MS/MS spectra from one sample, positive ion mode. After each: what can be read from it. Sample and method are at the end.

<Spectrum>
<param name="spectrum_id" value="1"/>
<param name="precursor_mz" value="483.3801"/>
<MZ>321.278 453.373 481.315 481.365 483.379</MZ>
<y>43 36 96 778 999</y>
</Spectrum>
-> Ion formula C30H52NaO3+; adduct and structure open. This scan alone may not settle the call. Elutes at 10.0 min.

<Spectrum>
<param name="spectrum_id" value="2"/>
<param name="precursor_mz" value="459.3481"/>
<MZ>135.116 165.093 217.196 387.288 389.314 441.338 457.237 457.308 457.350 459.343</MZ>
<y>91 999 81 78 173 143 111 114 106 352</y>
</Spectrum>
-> Tentative composition C29H47O4+. Likely class: Prenol lipids. Elutes at 10.0 min.
Peak formulas, by exact mass: m/z 459.343 C29H47O4+ precursor; m/z 441.338 C29H45O3+ loss of H2O; m/z 387.288 C25H39O3+ loss of C4H8O; m/z 217.196 C16H25+; m/z 165.093 C10H13O2+; m/z 135.116 C10H15+

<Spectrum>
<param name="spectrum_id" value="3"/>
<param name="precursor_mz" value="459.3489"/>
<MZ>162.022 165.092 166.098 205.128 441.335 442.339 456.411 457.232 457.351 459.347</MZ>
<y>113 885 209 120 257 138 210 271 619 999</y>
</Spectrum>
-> Tentative composition C29H47O4+. Elutes at 9.8 min.

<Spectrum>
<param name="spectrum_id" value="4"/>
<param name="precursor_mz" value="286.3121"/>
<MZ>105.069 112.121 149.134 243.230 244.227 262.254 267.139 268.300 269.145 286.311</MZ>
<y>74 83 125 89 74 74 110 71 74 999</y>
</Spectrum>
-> Tentative composition C18H40NO+. This scan alone may not settle the call. Elutes at 9.8 min.

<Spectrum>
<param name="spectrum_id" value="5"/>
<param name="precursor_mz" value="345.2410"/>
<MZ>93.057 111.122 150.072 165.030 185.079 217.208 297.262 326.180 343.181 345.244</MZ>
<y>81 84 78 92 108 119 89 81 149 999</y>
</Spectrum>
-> Tentative composition C22H33O3+. This scan alone may not settle the call. Elutes at 9.9 min.

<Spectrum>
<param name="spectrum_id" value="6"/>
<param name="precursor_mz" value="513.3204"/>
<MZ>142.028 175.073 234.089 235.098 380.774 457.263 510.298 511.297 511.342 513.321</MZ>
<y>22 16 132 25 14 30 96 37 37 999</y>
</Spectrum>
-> Tentative composition C29H46NaO6+. This scan alone may not settle the call. Elutes at 9.9 min.

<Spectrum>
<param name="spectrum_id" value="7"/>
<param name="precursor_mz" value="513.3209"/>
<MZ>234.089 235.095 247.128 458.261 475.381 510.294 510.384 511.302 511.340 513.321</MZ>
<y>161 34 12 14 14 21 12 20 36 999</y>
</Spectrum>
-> Tentative composition C29H46NaO6+. This scan alone may not settle the call. Elutes at 9.9 min.
Peak formulas, by exact mass: m/z 513.321 C29H46NaO6+ precursor; m/z 247.128 C13H20NaO3+

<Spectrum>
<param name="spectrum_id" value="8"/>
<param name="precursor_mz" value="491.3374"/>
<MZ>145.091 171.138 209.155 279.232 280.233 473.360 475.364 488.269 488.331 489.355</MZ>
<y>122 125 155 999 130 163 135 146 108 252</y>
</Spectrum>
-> No confident formula. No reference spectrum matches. Elutes at 10.0 min.

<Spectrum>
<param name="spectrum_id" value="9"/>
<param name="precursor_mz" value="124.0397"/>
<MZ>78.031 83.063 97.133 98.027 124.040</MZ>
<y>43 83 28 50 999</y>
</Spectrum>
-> Tentative composition C6H6NO2+. Elutes at 10.1 min.

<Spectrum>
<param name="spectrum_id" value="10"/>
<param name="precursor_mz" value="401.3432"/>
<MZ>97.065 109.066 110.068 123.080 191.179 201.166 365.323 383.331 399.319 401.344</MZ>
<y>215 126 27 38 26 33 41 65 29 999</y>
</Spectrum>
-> Tentative composition C27H45O2+. Likely class: Steroids and steroid derivatives. Elutes at 9.9 min.
Peak formulas, by exact mass: m/z 401.344 C27H45O2+ precursor; m/z 383.331 C27H43O+ loss of H2O; m/z 365.323 C27H41+ loss of 2 H2O; m/z 201.166 C15H21+; m/z 191.179 C14H23+; m/z 123.080 C8H11O+; m/z 109.066 C7H9O+; m/z 97.065 C6H9O+
Chance of each structure for C27H44O2 [M+H]+: CCC(CCC(C)(C)O)C1CCC2C3CCC4=CC(=O)CCC4(C)C3CCC12C: 0.05; CC(C)CC(O)CC(C)C1CCC2C3CCC4=CC(=O)CCC4(C)C3CCC12C: 0.04; CC(C)CCCC(C)C1(O)CCC2C3CCC4=CC(=O)CCC4(C)C3CCC21C: 0.04; something else: 0.87

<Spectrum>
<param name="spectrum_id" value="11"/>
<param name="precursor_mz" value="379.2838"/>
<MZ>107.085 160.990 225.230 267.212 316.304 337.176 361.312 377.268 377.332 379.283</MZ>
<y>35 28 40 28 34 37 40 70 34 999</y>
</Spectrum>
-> Tentative composition C21H40NaO4+. This scan alone may not settle the call. Elutes at 9.9 min.

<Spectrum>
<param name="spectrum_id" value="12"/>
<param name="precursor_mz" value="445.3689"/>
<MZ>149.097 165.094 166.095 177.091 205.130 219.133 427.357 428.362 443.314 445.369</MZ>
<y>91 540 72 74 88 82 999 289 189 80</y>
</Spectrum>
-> Ion C29H49O3+, likely [M+H]+ of C29H48O3; structure open. Elutes at 10.1 min.

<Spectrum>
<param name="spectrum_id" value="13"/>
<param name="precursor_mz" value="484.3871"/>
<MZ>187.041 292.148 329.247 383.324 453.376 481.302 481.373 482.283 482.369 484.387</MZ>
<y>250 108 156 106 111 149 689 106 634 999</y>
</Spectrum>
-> Tentative composition C30H52NaO3+. What was isolated is the M+1 isotope of that ion. Elutes at 10.1 min.

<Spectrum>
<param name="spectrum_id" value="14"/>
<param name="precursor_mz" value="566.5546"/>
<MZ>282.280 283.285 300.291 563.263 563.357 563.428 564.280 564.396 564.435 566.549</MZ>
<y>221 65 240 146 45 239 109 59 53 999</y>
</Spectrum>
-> Ion formula C36H72NO3+; adduct and structure open. This scan alone may not settle the call. Elutes at 9.8 min.

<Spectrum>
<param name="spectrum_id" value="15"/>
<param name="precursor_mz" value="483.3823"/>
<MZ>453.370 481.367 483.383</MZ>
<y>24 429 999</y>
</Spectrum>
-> Ion formula C30H52NaO3+; adduct and structure open. This scan alone may not settle the call. Elutes at 10.0 min.

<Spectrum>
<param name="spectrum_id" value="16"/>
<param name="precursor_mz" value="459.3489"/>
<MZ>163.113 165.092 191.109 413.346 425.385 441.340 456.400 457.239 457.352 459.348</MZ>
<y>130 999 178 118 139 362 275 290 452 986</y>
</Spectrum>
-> Tentative composition C29H47O4+. Elutes at 9.9 min.
Peak formulas, by exact mass: m/z 459.348 C29H47O4+ precursor; m/z 441.340 C29H45O3+ loss of H2O; m/z 191.109 C12H15O2+; m/z 165.092 C10H13O2+; m/z 163.113 C11H15O+

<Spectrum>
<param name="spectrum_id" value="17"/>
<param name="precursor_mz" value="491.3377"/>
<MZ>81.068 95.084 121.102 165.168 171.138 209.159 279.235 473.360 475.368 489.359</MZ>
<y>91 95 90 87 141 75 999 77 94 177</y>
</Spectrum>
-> By mass alone: 121.102 C9H13+. No confident formula. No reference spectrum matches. Elutes at 10.0 min.

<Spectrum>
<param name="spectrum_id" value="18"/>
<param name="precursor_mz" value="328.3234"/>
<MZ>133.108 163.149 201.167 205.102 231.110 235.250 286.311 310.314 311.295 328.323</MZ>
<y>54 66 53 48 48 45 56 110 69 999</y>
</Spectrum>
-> Tentative composition C20H42NO2+. Elutes at 10.0 min.

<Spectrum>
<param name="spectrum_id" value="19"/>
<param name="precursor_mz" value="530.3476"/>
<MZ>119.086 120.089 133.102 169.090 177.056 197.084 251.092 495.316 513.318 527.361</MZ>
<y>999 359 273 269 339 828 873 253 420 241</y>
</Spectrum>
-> Losses from the precursor: NH3 to 513.318. By mass alone: 119.086 C9H11+. No confident formula. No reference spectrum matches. Elutes at 10.1 min.

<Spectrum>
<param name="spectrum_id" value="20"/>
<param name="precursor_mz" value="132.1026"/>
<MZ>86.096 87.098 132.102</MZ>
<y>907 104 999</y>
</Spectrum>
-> [M+H]+ of C6H13NO2; a weak lead is Leucine, CC(C)CC(N)C(=O)O or something close to it. Likely class: Carboxylic acids and derivatives. Elutes at 10.0 min.
Peak formulas, by exact mass: m/z 132.102 C6H14NO2+ precursor; m/z 86.096 C5H12N+ loss of CH2O2
Chance of each structure for C6H13NO2 [M+H]+: Leucine, CC(C)CC(N)C(=O)O: 0.64; Isoleucine, CCC(C)C(N)C(=O)O: 0.06; something else: 0.30

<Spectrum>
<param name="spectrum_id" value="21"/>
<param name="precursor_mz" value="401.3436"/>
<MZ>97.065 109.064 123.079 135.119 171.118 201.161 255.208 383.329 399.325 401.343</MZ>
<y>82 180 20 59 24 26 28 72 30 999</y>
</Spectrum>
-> Tentative composition C27H45O2+. Likely class: Steroids and steroid derivatives. Elutes at 9.9 min.
Peak formulas, by exact mass: m/z 401.343 C27H45O2+ precursor; m/z 383.329 C27H43O+ loss of H2O; m/z 255.208 C19H27+ loss of C8H18O2; m/z 171.118 C13H15+; m/z 123.079 C8H11O+; m/z 109.064 C7H9O+; m/z 97.065 C6H9O+
Chance of each structure for C27H44O2 [M+H]+: alfacalcidol, C=C1C(=CC=C2CCCC3(C)C2CCC3C(C)CCCC(C)C)CC(O)CC1O: 0.21; CC(C)CCCC(C)C1(O)CCC2C3CCC4=CC(=O)CCC4(C)C3CCC21C: 0.04; CC(C)CC(O)CC(C)C1CCC2C3CCC4=CC(=O)CCC4(C)C3CCC12C: 0.03; something else: 0.72

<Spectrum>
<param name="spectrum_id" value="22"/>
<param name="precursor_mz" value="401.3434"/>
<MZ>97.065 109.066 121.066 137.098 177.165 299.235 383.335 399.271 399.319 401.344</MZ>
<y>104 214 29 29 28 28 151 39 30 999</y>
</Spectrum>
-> Ion C27H45O2+, likely [M+H]+ of C27H44O2; structure open. Likely class: Steroids and steroid derivatives. This scan alone may not settle the call. Elutes at 9.9 min.
Peak formulas, by exact mass: m/z 401.344 C27H45O2+ precursor; m/z 299.235 C21H31O+ loss of C6H14O; m/z 177.165 C13H21+; m/z 137.098 C9H13O+; m/z 121.066 C8H9O+; m/z 109.066 C7H9O+; m/z 97.065 C6H9O+
Chance of each structure for C27H44O2 [M+H]+: CC(C)CC(O)CC(C)C1CCC2C3CCC4=CC(=O)CCC4(C)C3CCC12C: 0.14; 3-oxocholest-4-en-26-ol, CC(CO)CCCC(C)C1CCC2C3CCC4=CC(=O)CCC4(C)C3CCC12C: 0.08; 7alpha-Hydroxy-4-cholesten-3-one, CC(C)CCCC(C)C1CCC2C3C(O)C=C4CC(=O)CCC4(C)C3CCC12C: 0.06; something else: 0.72

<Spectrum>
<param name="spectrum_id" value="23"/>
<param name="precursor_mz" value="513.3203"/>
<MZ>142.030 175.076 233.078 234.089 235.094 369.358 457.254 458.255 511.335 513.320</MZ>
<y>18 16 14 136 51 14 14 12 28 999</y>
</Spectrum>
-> Tentative composition C29H46NaO6+. This scan alone may not settle the call. Elutes at 9.9 min.
Peak formulas, by exact mass: m/z 513.320 C29H46NaO6+ precursor; m/z 457.254 C25H38NaO6+ loss of C4H8; m/z 175.076 C11H11O2+

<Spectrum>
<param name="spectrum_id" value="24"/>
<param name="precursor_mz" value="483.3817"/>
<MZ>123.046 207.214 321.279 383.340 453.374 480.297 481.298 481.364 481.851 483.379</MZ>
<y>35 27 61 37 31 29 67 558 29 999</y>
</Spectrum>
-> Ion formula C30H52NaO3+; adduct and structure open. This scan alone may not settle the call. Elutes at 10.0 min.

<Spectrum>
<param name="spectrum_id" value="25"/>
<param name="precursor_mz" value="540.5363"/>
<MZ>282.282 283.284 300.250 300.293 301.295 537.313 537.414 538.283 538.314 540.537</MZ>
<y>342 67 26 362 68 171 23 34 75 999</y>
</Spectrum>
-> Tentative composition C34H70NO3+. This scan alone may not settle the call. Elutes at 10.1 min.

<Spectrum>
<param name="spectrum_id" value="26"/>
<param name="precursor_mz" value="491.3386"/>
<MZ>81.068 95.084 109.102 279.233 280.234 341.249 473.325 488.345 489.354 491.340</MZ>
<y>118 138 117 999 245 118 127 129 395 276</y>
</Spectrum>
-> Losses from the precursor: H2O to 473.325. By mass alone: 109.102 C8H13+. No confident formula. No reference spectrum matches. Elutes at 9.9 min.

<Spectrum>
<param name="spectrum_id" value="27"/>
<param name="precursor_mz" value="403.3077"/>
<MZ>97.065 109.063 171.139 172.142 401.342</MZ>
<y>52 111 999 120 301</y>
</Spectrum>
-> [M+H]+ of C22H42O6; best candidate, uncertain: Triethylene glycol bis(2-ethylhexanoate), CCCCC(CC)C(=O)OCCOCCOCCOC(=O)C(CC)CCCC. Elutes at 10.0 min.
Peak formulas, by exact mass: m/z 171.139 C10H19O2+; m/z 97.065 C6H9O+
Chance of each structure for C22H42O6 [M+H]+: Triethylene glycol bis(2-ethylhexanoate), CCCCC(CC)C(=O)OCCOCCOCCOC(=O)C(CC)CCCC: 0.63; something else: 0.37

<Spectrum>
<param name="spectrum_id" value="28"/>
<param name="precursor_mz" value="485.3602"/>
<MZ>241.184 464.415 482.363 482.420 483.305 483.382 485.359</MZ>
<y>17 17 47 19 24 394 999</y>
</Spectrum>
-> Tentative composition C29H50NaO4+. This ion alone may not settle the call. Elutes at 10.1 min.

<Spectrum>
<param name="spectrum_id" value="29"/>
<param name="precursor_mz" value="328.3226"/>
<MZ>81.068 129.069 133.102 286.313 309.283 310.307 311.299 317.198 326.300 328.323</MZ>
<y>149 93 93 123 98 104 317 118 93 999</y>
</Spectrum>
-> Tentative composition C20H42NO2+. Elutes at 10.0 min.

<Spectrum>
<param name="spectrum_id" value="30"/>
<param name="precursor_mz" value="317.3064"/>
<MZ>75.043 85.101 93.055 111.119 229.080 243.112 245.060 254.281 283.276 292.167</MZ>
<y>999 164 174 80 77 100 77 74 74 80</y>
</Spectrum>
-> A weak lead: MG O-16:0, C19H40O3, [M+H]+. This scan alone may not settle the call. Elutes at 10.2 min.
Peak formulas, by exact mass: m/z 93.055 C3H9O3+; m/z 85.101 C6H13+; m/z 75.043 C3H7O2+

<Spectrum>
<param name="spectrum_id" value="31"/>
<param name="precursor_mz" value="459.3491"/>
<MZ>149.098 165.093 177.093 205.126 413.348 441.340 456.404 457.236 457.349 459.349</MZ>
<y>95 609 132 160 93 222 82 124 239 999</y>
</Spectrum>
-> Tentative composition C29H47O4+. Elutes at 9.9 min.
Peak formulas, by exact mass: m/z 459.349 C29H47O4+ precursor; m/z 441.340 C29H45O3+ loss of H2O; m/z 177.093 C11H13O2+; m/z 165.093 C10H13O2+; m/z 149.098 C10H13O+

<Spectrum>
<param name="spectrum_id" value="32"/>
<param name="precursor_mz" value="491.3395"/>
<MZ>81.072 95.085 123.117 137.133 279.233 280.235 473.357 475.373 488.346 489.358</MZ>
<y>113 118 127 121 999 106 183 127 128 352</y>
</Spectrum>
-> By mass alone: 123.117 C9H15+, 81.072 C6H9+. No confident formula. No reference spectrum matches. Elutes at 10.0 min.

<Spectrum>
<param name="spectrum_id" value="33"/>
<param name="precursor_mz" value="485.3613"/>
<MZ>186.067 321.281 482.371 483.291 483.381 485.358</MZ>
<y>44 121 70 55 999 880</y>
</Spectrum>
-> Ion formula C29H50NaO4+; adduct and structure open. This ion alone may not settle the call. Elutes at 9.9 min.

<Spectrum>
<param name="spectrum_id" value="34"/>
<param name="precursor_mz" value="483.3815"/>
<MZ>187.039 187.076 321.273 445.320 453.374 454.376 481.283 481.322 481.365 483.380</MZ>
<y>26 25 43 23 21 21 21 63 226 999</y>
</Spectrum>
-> Ion formula C30H52NaO3+; adduct and structure open. This scan alone may not settle the call. Elutes at 9.9 min.

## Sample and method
Organism: Mus musculus
Instrument: maXis
Material: feces
Extract: ethanol-water (9:1)
Antibiotics: none
Time: 11 months
Health: NASH, obese, no b or t cells
Treatment: high-fat diet
Strain: C57Bl/6
Genotype: Rag1 knockout
Method: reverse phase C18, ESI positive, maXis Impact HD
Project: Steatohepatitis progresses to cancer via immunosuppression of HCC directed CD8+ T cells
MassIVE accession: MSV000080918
